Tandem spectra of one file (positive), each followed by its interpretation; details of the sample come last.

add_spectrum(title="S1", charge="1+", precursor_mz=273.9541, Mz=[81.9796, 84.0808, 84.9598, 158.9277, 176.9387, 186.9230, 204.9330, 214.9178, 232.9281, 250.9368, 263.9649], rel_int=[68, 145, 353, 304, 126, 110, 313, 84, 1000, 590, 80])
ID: Reads as inorganic or metal-containing ion. Confidence 0.80. Retention 14 s.

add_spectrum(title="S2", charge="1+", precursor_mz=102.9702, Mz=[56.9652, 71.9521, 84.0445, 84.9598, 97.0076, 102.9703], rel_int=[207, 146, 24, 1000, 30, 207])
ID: Reads as inorganic or metal-containing ion. Confidence 0.80. Retention 14 s.

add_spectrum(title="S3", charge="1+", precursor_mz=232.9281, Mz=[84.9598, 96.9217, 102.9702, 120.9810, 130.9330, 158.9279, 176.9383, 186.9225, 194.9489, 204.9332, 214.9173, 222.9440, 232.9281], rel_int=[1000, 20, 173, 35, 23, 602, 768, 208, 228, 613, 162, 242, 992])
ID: Reads as inorganic or metal-containing ion. Confidence 0.80. Retention 15 s.

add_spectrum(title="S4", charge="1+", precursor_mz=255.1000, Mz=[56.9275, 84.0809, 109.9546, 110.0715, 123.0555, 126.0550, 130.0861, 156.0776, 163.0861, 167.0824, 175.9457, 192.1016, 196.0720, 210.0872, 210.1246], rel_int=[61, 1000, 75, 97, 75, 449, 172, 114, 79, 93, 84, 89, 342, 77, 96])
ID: Small ions: 130.0861 C6H12NO2+, 123.0555 C6H7N2O+, 110.0715 C5H8N3+, 84.0809 C5H10N+. No formula scored well. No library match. Retention 20 s.

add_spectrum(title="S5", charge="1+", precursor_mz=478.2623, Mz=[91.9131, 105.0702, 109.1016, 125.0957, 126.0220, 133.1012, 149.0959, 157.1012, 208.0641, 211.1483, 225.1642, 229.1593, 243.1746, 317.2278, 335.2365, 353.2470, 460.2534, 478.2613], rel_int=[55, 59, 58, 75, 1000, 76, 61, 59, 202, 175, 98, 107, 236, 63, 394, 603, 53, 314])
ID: C26H40NO5S+; most likely C26H43NO7S as [M+H-2H2O]+. No structure assigned. Class: Steroids and steroid derivatives. Confidence 0.72. Retention 231 s.
Peak assignments: 105.0702 C8H9+; 109.1016 C8H13+; 125.0957 C8H13O+; 126.0220 C2H8NO3S+; 133.1012 C10H13+; 149.0959 C10H13O+; 157.1012 C12H13+; 208.0641 C7H14NO4S+; 211.1483 C16H19+; 225.1642 C17H21+; 229.1593 C16H21O+; 243.1746 C17H23O+; 317.2278 C24H29+; 335.2365 C24H31O+; 353.2470 C24H33O2+; 460.2534 C26H38NO4S+ (loss of H2O); 478.2613 C26H40NO5S+ (precursor)
Chance of each structure: CC(CCC(=O)NCCS(=O)(=O)O)C1CCC2C3C=CC4CC(=O)CCC4(C)C3CC(O)C12C as [M+H-H2O]+ (in silico) (0.07); CC(CCC(=O)NCCS(=O)(=O)O)C1CCC2=C3CCC4CC(=O)CCC4(C)C3C=CC21C as [M+H]+ (in silico) (0.04); none of these (0.89)

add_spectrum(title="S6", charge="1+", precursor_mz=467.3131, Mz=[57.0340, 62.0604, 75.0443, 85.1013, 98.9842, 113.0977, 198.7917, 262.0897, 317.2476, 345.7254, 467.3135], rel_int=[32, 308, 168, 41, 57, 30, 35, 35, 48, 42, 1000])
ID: Small ions: 85.1013 C6H13+, 75.0443 C3H7O2+, 62.0604 C2H8NO+, 57.0340 C3H5O+. No formula scored well. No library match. Retention 415 s.

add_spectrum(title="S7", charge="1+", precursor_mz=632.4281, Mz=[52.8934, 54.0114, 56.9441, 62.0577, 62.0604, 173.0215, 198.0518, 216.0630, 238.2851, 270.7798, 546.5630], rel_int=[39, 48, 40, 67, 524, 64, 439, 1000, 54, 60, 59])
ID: Tentative formulas, best first: C33H63NO8P+, score 0.54. If right, neutral C33H62NO8P, [M+H]+. If C33H63NO8P+: fragment formulas: 216.0630 C5H15NO6P+, 198.0518 C5H13NO5P+, 173.0215 C3H10O6P+, 62.0604 C2H8NO+. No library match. Retention 477 s.

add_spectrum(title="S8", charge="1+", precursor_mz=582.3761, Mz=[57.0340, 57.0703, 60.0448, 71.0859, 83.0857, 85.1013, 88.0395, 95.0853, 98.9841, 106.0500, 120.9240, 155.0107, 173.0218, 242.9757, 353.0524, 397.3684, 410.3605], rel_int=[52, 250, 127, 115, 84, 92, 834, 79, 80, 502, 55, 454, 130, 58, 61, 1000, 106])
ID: Tentatively the lipid LPS 22:0 (C28H56NO9P, [M+H]+). Confidence 0.62. Retention 493 s.
Peak assignments: 57.0340 C3H5O+; 57.0703 C4H9+; 60.0448 C2H6NO+; 71.0859 C5H11+; 83.0857 C6H11+; 85.1013 C6H13+; 88.0395 C3H6NO2+; 95.0853 C7H11+; 98.9841 H4O4P+; 106.0500 C3H8NO3+; 155.0107 C3H8O5P+; 173.0218 C3H10O6P+; 397.3684 C25H49O3+

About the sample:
Source: Mus musculus
Acquired on: Q Exactive
This injection: social defeat: SD; strain: C57BL/6N; treatment: heat-killed Mycobacterium vaccae immunization (vs vehicle); time: day 62; setting: chronic disruption of rhythms; material: feces; latitude and longitude as deposited: 40.10 N, 107.25 W; method: C18 reverse phase, positive mode, Q Exactive
Project: ONR Primary - Stool
Tags: GNPS, stool, sleep, metabolomics
